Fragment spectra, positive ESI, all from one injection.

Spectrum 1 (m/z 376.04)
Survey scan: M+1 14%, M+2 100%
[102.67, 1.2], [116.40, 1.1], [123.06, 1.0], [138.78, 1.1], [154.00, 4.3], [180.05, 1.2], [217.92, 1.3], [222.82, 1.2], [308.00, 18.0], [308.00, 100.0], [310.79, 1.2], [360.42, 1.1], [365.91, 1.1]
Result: [M+H]+ of C15H16Cl3N3O2: Prochloraz, CCCN(CCOc1c(Cl)cc(Cl)cc1Cl)C(=O)n1ccnc1. This scan alone may not settle the call. RT 2439 s. CE 35.
Candidates for C15H16Cl3N3O2 [M+H]+, with the chance of each: Prochloraz, CCCN(CCOc1c(Cl)cc(Cl)cc1Cl)C(=O)n1ccnc1, p=91%; other, p=9%

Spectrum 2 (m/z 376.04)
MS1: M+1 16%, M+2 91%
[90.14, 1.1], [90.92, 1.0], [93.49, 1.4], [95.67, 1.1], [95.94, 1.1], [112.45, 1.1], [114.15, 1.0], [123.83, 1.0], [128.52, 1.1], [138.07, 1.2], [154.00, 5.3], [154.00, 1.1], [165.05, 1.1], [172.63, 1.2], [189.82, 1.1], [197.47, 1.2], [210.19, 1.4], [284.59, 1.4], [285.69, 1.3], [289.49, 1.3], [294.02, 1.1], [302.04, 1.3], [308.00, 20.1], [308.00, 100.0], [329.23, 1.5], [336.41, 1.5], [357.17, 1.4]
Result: [M+H]+ of C15H16Cl3N3O2: Prochloraz, CCCN(CCOc1c(Cl)cc(Cl)cc1Cl)C(=O)n1ccnc1. This scan alone may not settle the call. RT 2443 s. CE 35.
Candidates for C15H16Cl3N3O2 [M+H]+, with the chance of each: Prochloraz, CCCN(CCOc1c(Cl)cc(Cl)cc1Cl)C(=O)n1ccnc1, p=91%; other, p=9%

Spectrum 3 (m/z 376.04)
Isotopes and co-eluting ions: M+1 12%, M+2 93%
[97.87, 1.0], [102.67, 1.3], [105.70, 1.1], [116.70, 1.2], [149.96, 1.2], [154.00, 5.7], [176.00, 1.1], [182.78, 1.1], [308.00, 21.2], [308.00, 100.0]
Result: [M+H]+ of C15H16Cl3N3O2: Prochloraz, CCCN(CCOc1c(Cl)cc(Cl)cc1Cl)C(=O)n1ccnc1. This scan alone may not settle the call. RT 2306 s. CE 35.
Candidates for C15H16Cl3N3O2 [M+H]+, with the chance of each: Prochloraz, CCCN(CCOc1c(Cl)cc(Cl)cc1Cl)C(=O)n1ccnc1, p=91%; other, p=9%

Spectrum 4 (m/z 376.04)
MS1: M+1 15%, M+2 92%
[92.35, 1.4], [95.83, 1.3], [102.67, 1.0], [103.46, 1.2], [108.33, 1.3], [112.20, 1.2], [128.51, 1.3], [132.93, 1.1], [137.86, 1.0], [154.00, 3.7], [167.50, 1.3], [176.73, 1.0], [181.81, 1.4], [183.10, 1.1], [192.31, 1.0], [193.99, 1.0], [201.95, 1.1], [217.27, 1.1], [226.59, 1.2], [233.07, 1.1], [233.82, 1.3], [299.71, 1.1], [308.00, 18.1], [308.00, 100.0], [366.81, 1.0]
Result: [M+H]+ of C15H16Cl3N3O2: Prochloraz, CCCN(CCOc1c(Cl)cc(Cl)cc1Cl)C(=O)n1ccnc1. This scan alone may not settle the call. RT 2317 s. CE 35.
Candidates for C15H16Cl3N3O2 [M+H]+, with the chance of each: Prochloraz, CCCN(CCOc1c(Cl)cc(Cl)cc1Cl)C(=O)n1ccnc1, p=91%; other, p=9%

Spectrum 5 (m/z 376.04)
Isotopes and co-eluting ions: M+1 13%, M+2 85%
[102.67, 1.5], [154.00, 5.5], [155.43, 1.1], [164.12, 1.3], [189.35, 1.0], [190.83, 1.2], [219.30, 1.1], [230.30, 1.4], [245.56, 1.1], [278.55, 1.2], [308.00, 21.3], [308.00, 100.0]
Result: [M+H]+ of C15H16Cl3N3O2: Prochloraz, CCCN(CCOc1c(Cl)cc(Cl)cc1Cl)C(=O)n1ccnc1. This scan alone may not settle the call. RT 2298 s. CE 35.
Candidates for C15H16Cl3N3O2 [M+H]+, with the chance of each: Prochloraz, CCCN(CCOc1c(Cl)cc(Cl)cc1Cl)C(=O)n1ccnc1, p=91%; other, p=9%

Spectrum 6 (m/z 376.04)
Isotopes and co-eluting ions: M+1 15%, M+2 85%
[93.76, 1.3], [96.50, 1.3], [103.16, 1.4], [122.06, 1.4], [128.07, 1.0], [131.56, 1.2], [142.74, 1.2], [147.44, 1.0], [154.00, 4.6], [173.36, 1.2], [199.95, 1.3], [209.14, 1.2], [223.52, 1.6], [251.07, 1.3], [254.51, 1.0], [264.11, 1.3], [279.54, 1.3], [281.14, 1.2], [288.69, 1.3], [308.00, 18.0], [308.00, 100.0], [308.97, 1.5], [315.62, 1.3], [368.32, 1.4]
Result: Tentatively Prochloraz, CCCN(CCOc1c(Cl)cc(Cl)cc1Cl)C(=O)n1ccnc1 (C15H16Cl3N3O2, [M+H]+). This spectrum alone may not be enough to confirm it. RT 2347 s. CE 35.
Candidates for C15H16Cl3N3O2 [M+H]+, with the chance of each: Prochloraz, CCCN(CCOc1c(Cl)cc(Cl)cc1Cl)C(=O)n1ccnc1, p=51%; other, p=49%

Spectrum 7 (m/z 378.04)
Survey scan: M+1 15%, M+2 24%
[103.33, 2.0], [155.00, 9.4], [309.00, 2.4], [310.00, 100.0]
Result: Ion formula probably C15H17Cl3N3O2+. The selected precursor is its M+2 isotope peak. RT 2435 s. CE 35.

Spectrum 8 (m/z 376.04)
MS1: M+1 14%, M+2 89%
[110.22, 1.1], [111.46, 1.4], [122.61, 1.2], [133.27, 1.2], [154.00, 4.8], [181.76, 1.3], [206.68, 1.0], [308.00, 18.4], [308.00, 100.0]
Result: [M+H]+ of C15H16Cl3N3O2: Prochloraz, CCCN(CCOc1c(Cl)cc(Cl)cc1Cl)C(=O)n1ccnc1. This scan alone may not settle the call. RT 2313 s. CE 35.
Candidates for C15H16Cl3N3O2 [M+H]+, with the chance of each: Prochloraz, CCCN(CCOc1c(Cl)cc(Cl)cc1Cl)C(=O)n1ccnc1, p=91%; other, p=9%

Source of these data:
Source given for the study: Lotus japonicus
Mass spectrometer: LTQ-FT (Thermo Fisher Scientific)
Run details: tissue: leaf; organism: Lotus japonicus; ecotype: B-129
Title: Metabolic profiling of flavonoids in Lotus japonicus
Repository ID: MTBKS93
